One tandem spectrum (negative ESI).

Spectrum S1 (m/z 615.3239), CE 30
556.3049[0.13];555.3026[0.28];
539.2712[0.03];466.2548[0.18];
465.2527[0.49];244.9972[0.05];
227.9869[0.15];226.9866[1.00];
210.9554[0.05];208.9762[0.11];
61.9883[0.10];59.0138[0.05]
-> Mass differences fit C2H4O2 to 555.3026. By mass alone: 59.0138 C2H3O2-. Formula: undetermined. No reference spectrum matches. Observed at 10.5 min.

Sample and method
Source: Homo sapiens
MS platform: Thermo Q Exactive Orbitrap
Treatment: placebo
Material: blood serum
Clinical group: healthy control
Sample: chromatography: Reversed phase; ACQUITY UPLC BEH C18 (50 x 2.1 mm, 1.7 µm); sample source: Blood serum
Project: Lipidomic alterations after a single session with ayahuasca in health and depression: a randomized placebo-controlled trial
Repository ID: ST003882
